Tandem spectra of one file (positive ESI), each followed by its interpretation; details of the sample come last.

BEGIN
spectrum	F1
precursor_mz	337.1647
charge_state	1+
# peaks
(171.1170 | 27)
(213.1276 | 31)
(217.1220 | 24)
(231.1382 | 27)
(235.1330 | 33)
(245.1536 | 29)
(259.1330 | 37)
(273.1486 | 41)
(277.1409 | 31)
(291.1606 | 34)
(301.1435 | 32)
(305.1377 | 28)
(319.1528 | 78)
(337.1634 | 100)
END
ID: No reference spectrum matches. No formula scored well. Low-mass fragments fit 171.1170 C13H15+. Eluted at 437 s.

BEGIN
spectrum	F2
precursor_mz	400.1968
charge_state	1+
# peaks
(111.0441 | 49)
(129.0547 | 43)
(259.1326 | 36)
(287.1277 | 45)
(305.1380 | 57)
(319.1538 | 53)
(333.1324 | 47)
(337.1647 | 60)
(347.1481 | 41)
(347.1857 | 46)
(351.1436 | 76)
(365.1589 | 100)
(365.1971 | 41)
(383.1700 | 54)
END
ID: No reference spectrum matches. No formula scored well. Low-mass fragments fit 129.0547 C6H9O3+, 111.0441 C6H7O2+. Eluted at 421 s.

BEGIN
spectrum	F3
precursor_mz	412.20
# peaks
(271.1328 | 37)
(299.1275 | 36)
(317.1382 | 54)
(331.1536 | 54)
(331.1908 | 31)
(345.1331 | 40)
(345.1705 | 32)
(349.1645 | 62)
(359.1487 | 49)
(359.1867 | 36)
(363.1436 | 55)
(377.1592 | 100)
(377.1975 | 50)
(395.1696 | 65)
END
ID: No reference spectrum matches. No formula scored well. Eluted at 420 s.

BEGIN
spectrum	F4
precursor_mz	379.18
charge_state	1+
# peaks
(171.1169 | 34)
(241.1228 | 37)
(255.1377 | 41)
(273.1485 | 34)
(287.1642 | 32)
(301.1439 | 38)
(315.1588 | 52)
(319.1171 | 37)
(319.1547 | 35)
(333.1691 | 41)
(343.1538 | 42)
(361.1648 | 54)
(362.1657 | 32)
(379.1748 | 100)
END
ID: Reads as calcium adduct ion (CaC16H34NO4Cl+). Confidence 0.55. Eluted at 433 s.

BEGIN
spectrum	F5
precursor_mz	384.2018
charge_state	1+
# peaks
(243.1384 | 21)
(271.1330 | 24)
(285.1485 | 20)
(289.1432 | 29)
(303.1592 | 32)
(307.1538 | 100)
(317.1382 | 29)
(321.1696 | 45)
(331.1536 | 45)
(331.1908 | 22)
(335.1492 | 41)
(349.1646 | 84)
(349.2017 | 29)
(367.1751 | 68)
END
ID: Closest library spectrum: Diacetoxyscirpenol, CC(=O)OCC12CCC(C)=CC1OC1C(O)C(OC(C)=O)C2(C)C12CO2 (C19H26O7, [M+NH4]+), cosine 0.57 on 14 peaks; too weak to name it. No formula scored well. Eluted at 422 s.

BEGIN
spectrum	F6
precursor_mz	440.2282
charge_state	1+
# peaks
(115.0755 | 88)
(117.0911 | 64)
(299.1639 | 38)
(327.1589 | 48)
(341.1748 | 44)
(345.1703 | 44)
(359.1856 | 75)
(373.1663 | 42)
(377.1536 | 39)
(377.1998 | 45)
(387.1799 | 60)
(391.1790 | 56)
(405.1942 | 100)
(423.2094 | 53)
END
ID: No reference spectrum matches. No formula scored well. Low-mass fragments fit 117.0911 C6H13O2+, 115.0755 C6H11O2+. Eluted at 437 s.

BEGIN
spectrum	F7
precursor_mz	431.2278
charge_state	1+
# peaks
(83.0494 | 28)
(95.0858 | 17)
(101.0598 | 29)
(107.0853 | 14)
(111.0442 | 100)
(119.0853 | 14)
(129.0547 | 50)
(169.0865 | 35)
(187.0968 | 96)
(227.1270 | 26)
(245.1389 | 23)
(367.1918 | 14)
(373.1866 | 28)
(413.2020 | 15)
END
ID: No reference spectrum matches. No formula scored well. Low-mass fragments fit 169.0865 C9H13O3+, 129.0547 C6H9O3+, 119.0853 C9H11+, 111.0442 C6H7O2+, 107.0853 C8H11+, 101.0598 C5H9O2+, 95.0858 C7H11+, 83.0494 C5H7O+. Eluted at 441 s.

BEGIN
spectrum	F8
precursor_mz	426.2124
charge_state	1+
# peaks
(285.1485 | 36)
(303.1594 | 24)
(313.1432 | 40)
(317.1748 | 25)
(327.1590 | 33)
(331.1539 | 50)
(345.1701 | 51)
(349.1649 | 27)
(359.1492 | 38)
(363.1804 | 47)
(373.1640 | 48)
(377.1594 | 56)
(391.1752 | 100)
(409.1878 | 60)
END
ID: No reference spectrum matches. No formula scored well. Eluted at 426 s.

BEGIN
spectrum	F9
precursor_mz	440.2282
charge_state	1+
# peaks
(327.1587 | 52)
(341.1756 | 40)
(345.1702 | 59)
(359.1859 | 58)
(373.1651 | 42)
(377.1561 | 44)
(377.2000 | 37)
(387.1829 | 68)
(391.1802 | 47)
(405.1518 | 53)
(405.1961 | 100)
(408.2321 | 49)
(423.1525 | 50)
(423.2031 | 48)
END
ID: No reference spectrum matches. No formula scored well. Eluted at 432 s.

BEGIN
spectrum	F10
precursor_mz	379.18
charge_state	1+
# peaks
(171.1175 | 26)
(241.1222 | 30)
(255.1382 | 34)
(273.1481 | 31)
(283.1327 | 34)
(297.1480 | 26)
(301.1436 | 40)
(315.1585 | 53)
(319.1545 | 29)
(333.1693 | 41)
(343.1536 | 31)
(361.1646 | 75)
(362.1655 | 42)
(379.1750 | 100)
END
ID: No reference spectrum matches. No formula scored well. Low-mass fragments fit 171.1175 C13H15+. Eluted at 419 s.

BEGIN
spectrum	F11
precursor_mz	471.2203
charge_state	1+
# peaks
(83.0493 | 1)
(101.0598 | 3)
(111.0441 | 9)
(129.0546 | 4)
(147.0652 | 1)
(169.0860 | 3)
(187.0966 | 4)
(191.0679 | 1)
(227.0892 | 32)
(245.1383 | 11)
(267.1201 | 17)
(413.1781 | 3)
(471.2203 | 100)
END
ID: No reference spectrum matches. No formula scored well. Low-mass fragments fit 129.0546 C6H9O3+, 111.0441 C6H7O2+, 101.0598 C5H9O2+. Eluted at 439 s.

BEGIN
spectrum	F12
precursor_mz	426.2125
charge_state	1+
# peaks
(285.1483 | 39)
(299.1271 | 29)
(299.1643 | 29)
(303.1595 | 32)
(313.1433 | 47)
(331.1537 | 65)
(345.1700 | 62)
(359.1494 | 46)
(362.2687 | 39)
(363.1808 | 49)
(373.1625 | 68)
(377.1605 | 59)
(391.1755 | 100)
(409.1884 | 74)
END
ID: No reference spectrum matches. No formula scored well. Eluted at 431 s.

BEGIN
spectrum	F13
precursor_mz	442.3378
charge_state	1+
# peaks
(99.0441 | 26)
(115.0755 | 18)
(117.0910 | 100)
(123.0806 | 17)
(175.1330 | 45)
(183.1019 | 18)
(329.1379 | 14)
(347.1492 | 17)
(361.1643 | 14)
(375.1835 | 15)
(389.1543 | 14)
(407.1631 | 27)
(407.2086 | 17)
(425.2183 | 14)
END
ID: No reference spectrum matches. No formula scored well. Low-mass fragments fit 123.0806 C8H11O+, 117.0910 C6H13O2+, 115.0755 C6H11O2+, 99.0441 C5H7O2+. Eluted at 427 s.

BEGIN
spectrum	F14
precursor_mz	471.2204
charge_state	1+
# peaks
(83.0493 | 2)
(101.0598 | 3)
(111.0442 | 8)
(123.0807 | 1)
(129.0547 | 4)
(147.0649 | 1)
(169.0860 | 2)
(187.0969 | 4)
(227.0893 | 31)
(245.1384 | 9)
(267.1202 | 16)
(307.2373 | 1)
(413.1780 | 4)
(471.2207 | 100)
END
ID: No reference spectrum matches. No formula scored well. Low-mass fragments fit 129.0547 C6H9O3+, 111.0442 C6H7O2+, 101.0598 C5H9O2+, 83.0493 C5H7O+. Eluted at 445 s.

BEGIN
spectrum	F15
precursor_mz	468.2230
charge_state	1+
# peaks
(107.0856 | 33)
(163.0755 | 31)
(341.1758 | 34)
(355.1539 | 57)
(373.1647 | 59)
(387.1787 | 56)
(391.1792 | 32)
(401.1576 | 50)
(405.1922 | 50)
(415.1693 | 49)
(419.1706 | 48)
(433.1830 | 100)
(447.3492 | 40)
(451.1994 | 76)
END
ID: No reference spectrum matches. No formula scored well. Low-mass fragments fit 107.0856 C8H11+. Eluted at 424 s.

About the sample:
Source given for the study: environmental samples
MS platform: Q Exactive
Setting: coral reef, Moorea
Material: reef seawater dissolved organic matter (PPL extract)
Extract: solid-phase extraction (PPL)
Title: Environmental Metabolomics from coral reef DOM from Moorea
